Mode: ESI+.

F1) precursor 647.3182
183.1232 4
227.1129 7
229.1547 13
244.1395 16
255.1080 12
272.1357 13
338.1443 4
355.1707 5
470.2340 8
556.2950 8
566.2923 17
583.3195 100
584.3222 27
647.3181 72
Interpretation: Peaks explained: 566.2923 C25H40N7O8+, 255.1080 C10H15N4O4+, 244.1395 C9H18N5O3+, 229.1547 C11H21N2O3+. Ion formula probably C26H47N8O9S+. RT = 201 s

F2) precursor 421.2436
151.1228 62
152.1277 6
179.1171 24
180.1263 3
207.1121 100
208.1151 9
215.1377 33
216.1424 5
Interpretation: Fragments: 215.1377 C10H19N2O3+, 207.1121 C11H15N2O2+, 179.1171 C10H15N2O+, 151.1228 C9H15N2+. Likely formula C21H32N4O5 ([M+H]+, ion C21H33N4O5+). RT = 380 s

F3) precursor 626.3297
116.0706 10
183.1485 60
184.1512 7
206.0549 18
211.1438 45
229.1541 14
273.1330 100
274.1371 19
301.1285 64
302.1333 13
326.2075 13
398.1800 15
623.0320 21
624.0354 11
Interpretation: Assigned ions: 398.1800 C20H24N5O4+, 229.1541 C11H21N2O3+, 211.1438 C11H19N2O2+, 206.0549 C9H8N3O3+, 183.1485 C10H19N2O+, 116.0706 C5H10NO2+. Likely formula C31H43N7O7 ([M+H]+, ion C31H44N7O7+). RT = 389 s

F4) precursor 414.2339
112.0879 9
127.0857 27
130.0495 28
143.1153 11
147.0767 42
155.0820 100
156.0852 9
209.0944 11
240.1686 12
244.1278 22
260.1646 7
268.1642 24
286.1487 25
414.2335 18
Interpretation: Assigned ions: 147.0767 C5H11N2O3+, 130.0495 C5H8NO3+, 127.0857 C6H11N2O+. Composition C18H32N5O6+; not identified further. RT = 189 s

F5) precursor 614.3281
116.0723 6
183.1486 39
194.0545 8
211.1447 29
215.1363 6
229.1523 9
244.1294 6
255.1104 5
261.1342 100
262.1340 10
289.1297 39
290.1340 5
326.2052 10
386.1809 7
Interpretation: Fragment formulas: 386.1809 C19H24N5O4+, 261.1342 C13H17N4O2+, 183.1486 C10H19N2O+. Ion formula probably C30H44N7O7+. RT = 374 s

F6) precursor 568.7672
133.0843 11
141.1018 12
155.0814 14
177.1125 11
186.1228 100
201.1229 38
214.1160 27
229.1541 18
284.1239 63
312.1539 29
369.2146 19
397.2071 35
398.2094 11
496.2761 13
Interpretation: By mass alone: 155.0814 C7H11N2O2+, 141.1018 C7H13N2O+. Formula: undetermined. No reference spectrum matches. RT = 391 s

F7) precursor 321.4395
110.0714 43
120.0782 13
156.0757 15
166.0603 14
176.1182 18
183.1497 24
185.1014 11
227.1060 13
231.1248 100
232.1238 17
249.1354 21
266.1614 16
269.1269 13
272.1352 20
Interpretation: Formula: undetermined. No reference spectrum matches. RT = 196 s

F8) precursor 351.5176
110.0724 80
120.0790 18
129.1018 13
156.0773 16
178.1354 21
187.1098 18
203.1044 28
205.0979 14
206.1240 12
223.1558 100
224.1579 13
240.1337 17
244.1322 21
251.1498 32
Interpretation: By mass alone: 129.1018 C6H13N2O+. Formula: undetermined. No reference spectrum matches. RT = 187 s

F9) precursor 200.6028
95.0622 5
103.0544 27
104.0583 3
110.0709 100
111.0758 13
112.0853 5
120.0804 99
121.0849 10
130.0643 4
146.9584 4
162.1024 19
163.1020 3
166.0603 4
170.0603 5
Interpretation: Formula: undetermined. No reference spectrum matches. RT = 203 s

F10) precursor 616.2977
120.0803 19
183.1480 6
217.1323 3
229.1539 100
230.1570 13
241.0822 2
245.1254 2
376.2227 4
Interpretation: Main product ions: 229.1539 C11H21N2O3+, 120.0803 C8H10N+. Likely formula C30H41N5O9 ([M+H]+, ion C30H42N5O9+). RT = 351 s.
Structure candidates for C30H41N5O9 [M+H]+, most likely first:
- CCC(C)C(NC(=O)C1CCCN1C(=O)C(Cc1ccccc1)NC(=O)C(CCC(=O)O)NC(=O)C1CCC(=O)N1)C(=O)O (in silico), p=7%
- CC(C)CC(NC(=O)C1CCCN1C(=O)C(Cc1ccccc1)NC(=O)C(CCC(=O)O)NC(=O)C1CCC(=O)N1)C(=O)O (in silico), p=4%
- not listed, p=89%

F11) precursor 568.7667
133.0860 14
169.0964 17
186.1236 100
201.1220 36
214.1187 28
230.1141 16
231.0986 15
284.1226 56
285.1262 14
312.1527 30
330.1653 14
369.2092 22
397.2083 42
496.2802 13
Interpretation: By mass alone: 169.0964 C8H13N2O2+, 133.0860 C6H13O3+. Formula: undetermined. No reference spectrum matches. RT = 390 s

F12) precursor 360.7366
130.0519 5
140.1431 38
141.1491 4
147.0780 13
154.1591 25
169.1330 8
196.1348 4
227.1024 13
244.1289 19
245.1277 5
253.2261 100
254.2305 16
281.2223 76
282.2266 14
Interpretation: By mass alone: 154.1591 C10H20N+, 140.1431 C9H18N+. Formula: undetermined. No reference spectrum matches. RT = 377 s

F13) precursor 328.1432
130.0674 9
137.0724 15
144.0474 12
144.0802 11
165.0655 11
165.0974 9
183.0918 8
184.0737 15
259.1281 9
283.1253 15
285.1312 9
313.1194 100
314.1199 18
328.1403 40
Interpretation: Peaks explained: 183.0918 C12H11N2+, 144.0802 C10H10N+. Ion formula probably C21H18N3O+. RT = 375 s.
Structure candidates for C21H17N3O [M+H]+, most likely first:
- N-(4-methoxyphenyl)-2-phenylquinazolin-4-amine, COc1ccc(Nc2nc(-c3ccccc3)nc3ccccc23)cc1, p=19%
- not listed, p=81%

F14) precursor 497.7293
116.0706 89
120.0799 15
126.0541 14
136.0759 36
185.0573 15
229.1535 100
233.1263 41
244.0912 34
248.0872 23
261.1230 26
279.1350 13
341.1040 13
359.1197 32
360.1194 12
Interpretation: By mass alone: 136.0759 C8H10NO+, 120.0799 C8H10N+, 116.0706 C5H10NO2+. Often a marker: 136.0759 (tyrosine immonium); isomers are possible. Formula: undetermined. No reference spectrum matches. RT = 369 s

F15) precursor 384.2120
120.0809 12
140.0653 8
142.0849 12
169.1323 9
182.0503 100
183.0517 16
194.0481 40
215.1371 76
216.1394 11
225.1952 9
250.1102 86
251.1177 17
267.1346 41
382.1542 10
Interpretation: Ion formula probably C18H30N3O6+. A better scan would help confirm this. RT = 383 s

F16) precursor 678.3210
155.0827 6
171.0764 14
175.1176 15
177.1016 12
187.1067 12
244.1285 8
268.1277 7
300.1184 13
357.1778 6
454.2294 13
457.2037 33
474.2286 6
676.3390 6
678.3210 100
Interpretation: By mass alone: 171.0764 C7H11N2O3+. Formula: undetermined. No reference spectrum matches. RT = 212 s

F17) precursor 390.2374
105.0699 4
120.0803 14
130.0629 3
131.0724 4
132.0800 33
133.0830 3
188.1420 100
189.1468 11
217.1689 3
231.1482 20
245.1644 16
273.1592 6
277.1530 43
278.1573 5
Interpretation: Assigned ions: 277.1530 C15H21N2O3+, 188.1420 C13H18N+, 132.0800 C9H10N+. Ion formula probably C21H32N3O4+. RT = 395 s

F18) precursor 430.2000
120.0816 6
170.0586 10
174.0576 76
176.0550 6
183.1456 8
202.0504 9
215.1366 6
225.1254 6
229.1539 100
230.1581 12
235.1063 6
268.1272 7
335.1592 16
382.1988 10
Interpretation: Assigned ions: 335.1592 C17H23N2O5+, 229.1539 C11H21N2O3+, 225.1254 C8H21N2O3S+, 174.0576 C7H12NO2S+. Likely formula C19H31N3O6S ([M+H]+, ion C19H32N3O6S+). RT = 376 s

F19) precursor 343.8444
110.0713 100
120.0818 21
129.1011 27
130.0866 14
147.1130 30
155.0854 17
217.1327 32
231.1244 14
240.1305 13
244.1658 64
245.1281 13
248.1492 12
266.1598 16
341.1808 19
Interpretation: Formula: undetermined. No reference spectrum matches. RT = 194 s

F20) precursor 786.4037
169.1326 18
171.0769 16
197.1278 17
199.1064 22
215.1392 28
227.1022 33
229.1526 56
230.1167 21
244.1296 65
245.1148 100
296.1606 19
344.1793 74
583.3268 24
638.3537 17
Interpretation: Precursor loses C8H13NO5 to 583.3268. Likely formula C38H55N7O11 ([M+H]+, ion C38H56N7O11+). A better scan would help confirm this. RT = 361 s

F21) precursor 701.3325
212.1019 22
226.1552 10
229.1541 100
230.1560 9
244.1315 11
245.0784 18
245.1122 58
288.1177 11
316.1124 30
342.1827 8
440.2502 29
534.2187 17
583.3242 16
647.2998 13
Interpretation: Precursor loses 3 H2O to 647.2998. Tentative formulas, best first: C37H48F3N4O4S+ 0.40. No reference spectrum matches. RT = 375 s

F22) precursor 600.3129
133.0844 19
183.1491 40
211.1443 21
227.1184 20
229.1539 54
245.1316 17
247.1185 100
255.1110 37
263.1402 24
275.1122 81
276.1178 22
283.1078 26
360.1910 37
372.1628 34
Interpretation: Fragment formulas: 247.1185 C12H15N4O2+, 229.1539 C11H21N2O3+. Ion formula probably C29H42N7O7+. RT = 379 s

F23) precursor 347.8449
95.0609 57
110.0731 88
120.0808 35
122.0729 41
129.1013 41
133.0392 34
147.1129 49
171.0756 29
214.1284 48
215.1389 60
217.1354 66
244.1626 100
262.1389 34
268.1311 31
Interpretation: By mass alone: 147.1129 C6H15N2O2+, 120.0808 C8H10N+. Often a marker: 120.0808 (phenylalanine immonium); isomers are possible. Formula: undetermined. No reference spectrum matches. RT = 195 s

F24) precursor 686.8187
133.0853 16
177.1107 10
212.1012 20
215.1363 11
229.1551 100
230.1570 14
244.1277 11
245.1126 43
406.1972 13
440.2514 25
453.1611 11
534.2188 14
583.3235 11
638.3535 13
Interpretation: By mass alone: 133.0853 C6H13O3+. Often a marker: 133.0853 (polyethylene glycol unit); isomers are possible. Formula: undetermined. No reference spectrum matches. RT = 387 s

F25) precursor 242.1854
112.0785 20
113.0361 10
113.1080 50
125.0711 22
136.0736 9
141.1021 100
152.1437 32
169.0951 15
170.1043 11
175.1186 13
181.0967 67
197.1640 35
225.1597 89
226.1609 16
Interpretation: Precursor loses NH3 to 225.1597, CH3NO to 197.1640. Tentative formulas, best first: C12H24N3O2+ 0.85. The first would be C12H23N3O2 as [M+H]+. Assuming C12H24N3O2+: fragment formulas: 225.1597 C12H21N2O2+, 197.1640 C11H21N2O+, 152.1437 C10H18N+, 141.1021 C7H13N2O+, 125.0711 C6H9N2O+. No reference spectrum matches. RT = 187 s

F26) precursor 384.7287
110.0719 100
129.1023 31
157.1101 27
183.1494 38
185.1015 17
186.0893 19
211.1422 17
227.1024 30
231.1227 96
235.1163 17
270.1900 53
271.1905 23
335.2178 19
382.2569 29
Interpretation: By mass alone: 129.1023 C6H13N2O+. Formula: undetermined. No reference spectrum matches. RT = 189 s

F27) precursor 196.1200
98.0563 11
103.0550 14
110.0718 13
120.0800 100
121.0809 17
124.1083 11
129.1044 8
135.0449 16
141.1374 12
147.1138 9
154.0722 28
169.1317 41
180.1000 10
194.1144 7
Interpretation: Precursor loses C3H6 to 154.0722. By mass alone: 120.0800 C8H10N+. Often a marker: 120.0800 (phenylalanine immonium); isomers are possible. Formula: undetermined. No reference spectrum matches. RT = 200 s

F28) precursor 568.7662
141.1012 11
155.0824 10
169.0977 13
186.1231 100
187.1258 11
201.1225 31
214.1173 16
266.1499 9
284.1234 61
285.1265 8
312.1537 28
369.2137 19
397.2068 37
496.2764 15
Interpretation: Formula: undetermined. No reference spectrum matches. RT = 394 s

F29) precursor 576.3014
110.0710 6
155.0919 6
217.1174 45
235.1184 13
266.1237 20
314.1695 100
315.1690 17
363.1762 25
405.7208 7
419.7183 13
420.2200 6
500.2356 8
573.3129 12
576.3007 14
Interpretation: By mass alone: 155.0919 C6H11N4O+, 110.0710 C5H8N3+. Formula: undetermined. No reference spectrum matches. RT = 216 s

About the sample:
Source: Cutibacterium acnes
MS platform: maXis
Study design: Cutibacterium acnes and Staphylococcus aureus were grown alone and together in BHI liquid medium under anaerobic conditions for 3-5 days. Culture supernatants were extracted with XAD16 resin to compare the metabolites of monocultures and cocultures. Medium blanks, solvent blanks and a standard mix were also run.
Strain: KPA171202
Material: culture supernatant XAD16 extract
Method: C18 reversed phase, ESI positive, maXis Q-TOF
Medium: BHI liquid medium
Setting: anaerobic culture
Treatment: monoculture
Project: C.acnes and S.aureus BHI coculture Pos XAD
